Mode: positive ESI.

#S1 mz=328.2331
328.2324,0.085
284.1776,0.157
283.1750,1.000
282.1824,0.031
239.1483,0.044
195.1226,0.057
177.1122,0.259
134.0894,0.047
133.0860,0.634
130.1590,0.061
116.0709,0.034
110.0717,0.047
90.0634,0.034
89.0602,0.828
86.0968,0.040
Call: [M+NH4]+ of C14H30O7; best candidate, uncertain: CCOCCOCCOCCOCCOCCOCCO. RT 1.5 min.
Annotated peaks: 89.0602 C4H9O2+; 133.0860 C6H13O3+; 177.1122 C8H17O4+; 195.1226 C8H19O5+; 239.1483 C10H23O6+ (C4H11NO lost); 283.1750 C12H27O7+ (C2H7N lost); 328.2324 C14H34NO7+ (precursor)
Ranked candidates for C14H30O7 [M+NH4]+: 0.62 CCOCCOCCOCCOCCOCCOCCO; 0.38 none of these

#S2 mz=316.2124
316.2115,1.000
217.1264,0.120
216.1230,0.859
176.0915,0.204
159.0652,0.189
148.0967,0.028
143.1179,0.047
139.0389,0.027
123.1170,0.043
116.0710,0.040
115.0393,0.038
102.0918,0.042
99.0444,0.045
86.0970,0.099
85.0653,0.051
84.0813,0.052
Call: [M+H]+ of C16H29NO5; best candidate, uncertain: COC(=O)CCC(=O)OCCN1C(C)(C)CC(O)CC1(C)C. RT 1.5 min.
Annotated peaks: 84.0813 C5H10N+; 85.0653 C5H9O+; 86.0970 C5H12N+; 99.0444 C5H7O2+; 102.0918 C5H12NO+; 115.0393 C5H7O3+; 116.0710 C5H10NO2+; 123.1170 C9H15+; 159.0652 C7H11O4+; 176.0915 C7H14NO4+; 216.1230 C10H18NO4+; 316.2115 C16H30NO5+ (precursor)
Ranked candidates for C16H29NO5 [M+H]+: 0.62 COC(=O)CCC(=O)OCCN1C(C)(C)CC(O)CC1(C)C; 0.06 C=C(CC(=O)OC)OOCCN1C(C)(C)CC(O)CC1(C)C; 0.03 COC(=O)CCC(=O)OCCN1C(C)(C)CCC(O)C1(C)C; 0.29 none of these

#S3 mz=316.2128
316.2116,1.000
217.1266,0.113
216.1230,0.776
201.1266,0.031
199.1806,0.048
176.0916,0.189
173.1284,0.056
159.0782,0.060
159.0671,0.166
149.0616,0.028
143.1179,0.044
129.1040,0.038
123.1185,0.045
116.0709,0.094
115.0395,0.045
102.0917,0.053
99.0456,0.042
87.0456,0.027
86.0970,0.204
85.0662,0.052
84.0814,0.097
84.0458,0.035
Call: C16H30NO5+; most likely C16H29NO5 as [M+H]+. No structure assigned. A better scan would help confirm this. RT 1.4 min.
Annotated peaks: 84.0814 C5H10N+; 86.0970 C5H12N+; 102.0917 C5H12NO+; 115.0395 C5H7O3+; 116.0709 C5H10NO2+; 159.0671 C10H9NO+•; 176.0916 C7H14NO4+; 216.1230 C10H18NO4+; 316.2116 C16H30NO5+ (precursor)
Ranked candidates for C16H29NO5 [M+H]+: 0.40 COC(=O)CCC(=O)OCCN1C(C)(C)CC(O)CC1(C)C; 0.05 C=C(CC(=O)OC)OOCCN1C(C)(C)CC(O)CC1(C)C; 0.03 COC(=O)CCC(=O)OCCN1C(C)(C)CCC(O)C1(C)C; 0.52 none of these

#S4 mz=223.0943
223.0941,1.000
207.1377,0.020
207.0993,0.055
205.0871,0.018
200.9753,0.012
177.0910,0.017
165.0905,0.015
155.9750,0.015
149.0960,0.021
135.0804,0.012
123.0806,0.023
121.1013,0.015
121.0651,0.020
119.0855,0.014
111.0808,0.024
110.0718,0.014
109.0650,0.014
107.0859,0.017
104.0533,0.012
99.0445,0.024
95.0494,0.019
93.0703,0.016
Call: By mass alone: 121.1013 C9H13+, 111.0808 C7H11O+, 109.0650 C7H9O+, 107.0859 C8H11+, 99.0445 C5H7O2+, 95.0494 C6H7O+, 93.0703 C7H9+. No confident formula. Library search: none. RT 1.5 min.

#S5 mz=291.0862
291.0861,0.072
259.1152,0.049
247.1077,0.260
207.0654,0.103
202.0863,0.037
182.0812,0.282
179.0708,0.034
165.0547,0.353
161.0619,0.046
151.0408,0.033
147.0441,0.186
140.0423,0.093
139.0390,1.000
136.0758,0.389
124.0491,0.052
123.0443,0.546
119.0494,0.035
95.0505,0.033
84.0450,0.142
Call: [M+H]+ of C15H14O6; best candidate, uncertain: epicatechin, Oc1cc(O)c2c(c1)OC(c1ccc(O)c(O)c1)C(O)C2. RT 1.4 min.
Annotated peaks: 123.0443 C7H7O2+; 139.0390 C7H7O3+; 147.0441 C9H7O2+; 165.0547 C9H9O3+; 207.0654 C11H11O4+ (C4H4O2 lost); 291.0861 C15H15O6+ (precursor)
Ranked candidates for C15H14O6 [M+H]+: 0.61 epicatechin, Oc1cc(O)c2c(c1)OC(c1ccc(O)c(O)c1)C(O)C2; 0.03 Oc1cc(O)c(CC2OC2c2ccc(O)c(O)c2)c(O)c1; 0.03 2-(2,3-dihydroxyphenyl)-3,4-dihydro-2H-chromene-3,5,7-triol, Oc1cc(O)c2c(c1)OC(c1cccc(O)c1O)C(O)C2; 0.33 none of these

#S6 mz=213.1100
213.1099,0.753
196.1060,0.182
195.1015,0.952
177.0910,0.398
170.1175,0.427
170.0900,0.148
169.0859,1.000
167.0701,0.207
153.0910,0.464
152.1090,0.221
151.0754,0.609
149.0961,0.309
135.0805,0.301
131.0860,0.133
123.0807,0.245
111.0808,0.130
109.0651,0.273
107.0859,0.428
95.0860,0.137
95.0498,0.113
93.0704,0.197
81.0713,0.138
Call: Tentative composition C9H18NaO4+. The call may need more than this one scan. RT 1.4 min.

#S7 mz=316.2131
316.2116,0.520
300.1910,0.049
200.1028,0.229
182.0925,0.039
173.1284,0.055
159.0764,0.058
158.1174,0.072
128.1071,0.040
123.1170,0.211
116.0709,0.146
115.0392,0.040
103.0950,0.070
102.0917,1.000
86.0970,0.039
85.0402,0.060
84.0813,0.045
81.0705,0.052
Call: C16H30NO5+; most likely C16H29NO5 as [M+H]+. No structure assigned. RT 1.7 min.
Annotated peaks: 81.0705 C6H9+; 84.0813 C5H10N+; 102.0917 C5H12NO+; 115.0392 C5H7O3+; 116.0709 C5H10NO2+; 123.1170 C9H15+; 158.1174 C8H16NO2+; 316.2116 C16H30NO5+ (precursor)
Ranked candidates for C16H29NO5 [M+H]+: 0.13 COC(=O)CCC(=O)OCCN1C(C)(C)CC(O)CC1(C)C; 0.87 none of these

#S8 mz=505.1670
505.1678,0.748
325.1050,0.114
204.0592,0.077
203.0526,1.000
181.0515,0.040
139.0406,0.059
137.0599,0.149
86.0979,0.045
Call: C23H30NaO11+; most likely C23H30O11 as [M+Na]+. No structure assigned. Another ion of the same compound would help confirm this. RT 1.6 min.
Annotated peaks: 137.0599 C8H9O2+; 203.0526 C6H12NaO6+; 325.1050 C17H18NaO5+; 505.1678 C23H30NaO11+ (precursor)

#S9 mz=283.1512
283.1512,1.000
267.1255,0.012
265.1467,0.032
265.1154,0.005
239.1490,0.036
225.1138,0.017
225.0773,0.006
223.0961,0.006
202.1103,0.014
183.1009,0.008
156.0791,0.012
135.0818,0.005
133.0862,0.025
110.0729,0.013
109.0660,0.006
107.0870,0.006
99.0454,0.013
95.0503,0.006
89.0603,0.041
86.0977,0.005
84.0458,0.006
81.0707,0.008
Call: By mass alone: 133.0862 C6H13O3+, 89.0603 C4H9O2+, 81.0707 C6H9+. No confident formula. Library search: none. RT 1.4 min.

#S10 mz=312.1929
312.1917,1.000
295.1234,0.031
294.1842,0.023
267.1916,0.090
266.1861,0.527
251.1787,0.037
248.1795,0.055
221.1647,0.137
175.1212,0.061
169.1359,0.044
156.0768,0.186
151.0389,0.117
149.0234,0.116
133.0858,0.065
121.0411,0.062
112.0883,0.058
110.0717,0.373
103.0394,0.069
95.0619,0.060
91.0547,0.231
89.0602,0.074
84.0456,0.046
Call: C15H26N3O4+; most likely C15H25N3O4 as [M+H]+. No structure assigned. Class: Carboxylic acids and derivatives. RT 1.4 min.
Annotated peaks: 91.0547 C7H7+; 103.0394 C4H7O3+; 110.0717 C5H8N3+; 149.0234 C8H5O3+; 151.0389 C8H7O3+; 156.0768 C6H10N3O2+; 221.1647 C13H21N2O+ (C2H5NO3 lost); 266.1861 C14H24N3O2+ (CH2O2 lost); 312.1917 C15H26N3O4+ (precursor)
Ranked candidates for C15H25N3O4 [M+H]+: 0.09 CCCCCC1OC(O)CC1n1cnc(CC(N)C(=O)O)c1; 0.06 O=C(CCCCCCCCO)NC(Cc1cnc[nH]1)C(=O)O (in silico); 0.85 none of these

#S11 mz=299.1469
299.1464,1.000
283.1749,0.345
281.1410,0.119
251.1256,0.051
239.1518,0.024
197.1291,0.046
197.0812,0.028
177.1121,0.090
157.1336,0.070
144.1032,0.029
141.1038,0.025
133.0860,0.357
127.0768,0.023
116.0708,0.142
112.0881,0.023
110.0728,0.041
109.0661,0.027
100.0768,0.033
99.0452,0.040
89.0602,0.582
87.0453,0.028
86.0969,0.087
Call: By mass alone: 133.0860 C6H13O3+, 116.0708 C5H10NO2+, 89.0602 C4H9O2+, 86.0969 C5H12N+. No confident formula. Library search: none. RT 1.4 min.

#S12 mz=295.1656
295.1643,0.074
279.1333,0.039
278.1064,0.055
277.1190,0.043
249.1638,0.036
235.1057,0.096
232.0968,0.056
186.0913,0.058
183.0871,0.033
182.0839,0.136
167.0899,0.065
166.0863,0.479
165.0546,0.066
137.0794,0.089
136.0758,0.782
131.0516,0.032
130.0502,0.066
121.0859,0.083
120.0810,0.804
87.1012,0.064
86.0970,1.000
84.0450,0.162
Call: Likely H-Tyr-Leu-OH, CC(C)CC(NC(=O)C(N)Cc1ccc(O)cc1)C(=O)O or a close isomer (C15H22N2O4, [M+H]+). RT 1.4 min.
Annotated peaks: 84.0450 C4H6NO+; 86.0970 C5H12N+; 120.0810 C8H10N+; 130.0502 C5H8NO3+; 136.0758 C8H10NO+; 165.0546 C9H9O3+; 166.0863 C9H12NO2+; 182.0839 C12H10N2+•; 186.0913 C12H12NO+; 232.0968 C13H14NO3+ (C2H9NO lost); 295.1643 C15H23N2O4+ (precursor)

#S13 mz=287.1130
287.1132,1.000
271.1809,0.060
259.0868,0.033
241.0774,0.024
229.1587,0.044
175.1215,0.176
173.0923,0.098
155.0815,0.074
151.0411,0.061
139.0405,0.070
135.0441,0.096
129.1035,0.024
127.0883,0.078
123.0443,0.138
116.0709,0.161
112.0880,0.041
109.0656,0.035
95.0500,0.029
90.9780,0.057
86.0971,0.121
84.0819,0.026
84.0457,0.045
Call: By mass alone: 123.0443 C7H7O2+, 116.0709 C5H10NO2+, 109.0656 C7H9O+, 95.0500 C6H7O+, 86.0971 C5H12N+. No confident formula. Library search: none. RT 1.3 min.

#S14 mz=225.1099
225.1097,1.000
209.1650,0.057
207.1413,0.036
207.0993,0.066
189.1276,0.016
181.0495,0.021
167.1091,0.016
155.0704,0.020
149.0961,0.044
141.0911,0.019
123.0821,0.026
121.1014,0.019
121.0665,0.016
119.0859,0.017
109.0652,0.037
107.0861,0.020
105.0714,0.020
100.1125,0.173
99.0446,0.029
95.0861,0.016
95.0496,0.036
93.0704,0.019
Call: Tentative composition C10H18NaO4+. RT 1.4 min.

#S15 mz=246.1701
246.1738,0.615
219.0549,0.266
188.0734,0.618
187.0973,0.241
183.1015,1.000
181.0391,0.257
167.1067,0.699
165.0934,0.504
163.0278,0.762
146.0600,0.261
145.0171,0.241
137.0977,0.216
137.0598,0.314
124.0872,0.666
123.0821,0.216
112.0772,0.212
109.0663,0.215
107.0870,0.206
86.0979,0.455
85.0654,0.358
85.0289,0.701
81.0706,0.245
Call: Losses from the precursor: C3H9N to 187.0973. By mass alone: 124.0872 C6H10N3+, 85.0654 C5H9O+, 85.0289 C4H5O2+, 81.0706 C6H9+. No confident formula. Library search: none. RT 1.5 min.

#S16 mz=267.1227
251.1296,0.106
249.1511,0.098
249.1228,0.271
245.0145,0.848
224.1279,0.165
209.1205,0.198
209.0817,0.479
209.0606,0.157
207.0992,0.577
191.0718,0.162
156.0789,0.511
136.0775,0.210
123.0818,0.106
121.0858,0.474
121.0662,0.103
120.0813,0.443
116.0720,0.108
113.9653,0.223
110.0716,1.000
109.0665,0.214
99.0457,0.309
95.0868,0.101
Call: Losses from the precursor: C6H10O4 to 121.0662. By mass alone: 121.0858 C5H13O3+, 120.0813 C8H10N+. No confident formula. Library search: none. RT 1.4 min.

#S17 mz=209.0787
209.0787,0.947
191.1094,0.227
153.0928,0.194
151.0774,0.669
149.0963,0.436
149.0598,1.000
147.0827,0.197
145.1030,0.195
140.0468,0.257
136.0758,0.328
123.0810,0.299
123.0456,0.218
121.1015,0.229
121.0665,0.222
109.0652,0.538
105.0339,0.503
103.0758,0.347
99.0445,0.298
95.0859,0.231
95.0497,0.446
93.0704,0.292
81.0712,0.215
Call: By mass alone: 136.0758 C8H10NO+, 109.0652 C7H9O+, 103.0758 C5H11O2+, 99.0445 C5H7O2+, 95.0859 C7H11+, 95.0497 C6H7O+, 93.0704 C7H9+. No confident formula. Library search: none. RT 1.4 min.

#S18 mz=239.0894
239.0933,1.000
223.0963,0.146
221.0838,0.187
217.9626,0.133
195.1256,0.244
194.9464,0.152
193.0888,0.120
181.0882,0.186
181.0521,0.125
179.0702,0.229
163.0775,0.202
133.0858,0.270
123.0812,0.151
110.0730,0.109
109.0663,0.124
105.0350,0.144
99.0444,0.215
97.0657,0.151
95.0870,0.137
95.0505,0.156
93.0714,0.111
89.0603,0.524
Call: By mass alone: 99.0444 C5H7O2+, 97.0657 C6H9O+, 89.0603 C4H9O2+. No confident formula. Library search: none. RT 1.3 min.

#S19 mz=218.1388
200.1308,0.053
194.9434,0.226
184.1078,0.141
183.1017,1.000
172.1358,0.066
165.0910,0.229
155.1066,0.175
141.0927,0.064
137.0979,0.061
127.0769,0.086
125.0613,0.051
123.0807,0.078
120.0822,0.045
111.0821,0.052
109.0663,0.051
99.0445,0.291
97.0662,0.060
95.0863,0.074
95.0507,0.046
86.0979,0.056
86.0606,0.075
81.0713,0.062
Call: C10H20NO4+; most likely C10H16O4 as [M+NH4]+. No structure assigned. Another ion of the same compound would help confirm this. RT 1.4 min.
Annotated peaks: 95.0863 C7H11+; 99.0445 C5H7O2+; 155.1066 C9H15O2+ (CH5NO2 lost); 165.0910 C10H13O2+ (2 H2O + NH3 lost); 183.1017 C10H15O3+ (H2O + NH3 lost)

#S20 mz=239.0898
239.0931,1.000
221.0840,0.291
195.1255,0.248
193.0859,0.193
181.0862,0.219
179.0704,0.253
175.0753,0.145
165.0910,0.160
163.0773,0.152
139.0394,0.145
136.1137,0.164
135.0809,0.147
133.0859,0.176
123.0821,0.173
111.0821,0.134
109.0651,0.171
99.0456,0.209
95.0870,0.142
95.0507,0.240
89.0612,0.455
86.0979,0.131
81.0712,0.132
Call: By mass alone: 139.0394 C7H7O3+, 109.0651 C7H9O+. No confident formula. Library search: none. RT 1.4 min.

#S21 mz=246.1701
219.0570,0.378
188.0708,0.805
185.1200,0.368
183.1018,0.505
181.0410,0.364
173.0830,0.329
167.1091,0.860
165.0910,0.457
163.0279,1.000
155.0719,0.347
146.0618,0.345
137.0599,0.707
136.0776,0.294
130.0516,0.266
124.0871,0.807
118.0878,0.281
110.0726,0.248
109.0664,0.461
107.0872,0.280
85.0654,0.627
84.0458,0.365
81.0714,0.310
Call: The ion is C12H24NO4+. Much of the strong signal is not assigned to this ion. RT 1.4 min.

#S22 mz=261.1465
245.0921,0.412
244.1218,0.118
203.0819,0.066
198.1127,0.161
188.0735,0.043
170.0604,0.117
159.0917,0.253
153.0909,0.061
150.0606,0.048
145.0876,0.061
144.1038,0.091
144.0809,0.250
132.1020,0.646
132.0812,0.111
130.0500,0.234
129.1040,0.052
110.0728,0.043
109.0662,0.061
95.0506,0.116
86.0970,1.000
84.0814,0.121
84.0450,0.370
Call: By mass alone: 132.1020 C6H14NO2+, 130.0500 C5H8NO3+, 86.0970 C5H12N+, 84.0814 C5H10N+, 84.0450 C4H6NO+. No confident formula. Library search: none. RT 1.4 min.

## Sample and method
Organism or sample type: Homo sapiens
Mass spectrometer: Q Exactive
Preparation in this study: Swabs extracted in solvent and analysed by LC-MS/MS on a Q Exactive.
Area: right
Material: skin swab
Project: MS Group 3 through 3
Tags: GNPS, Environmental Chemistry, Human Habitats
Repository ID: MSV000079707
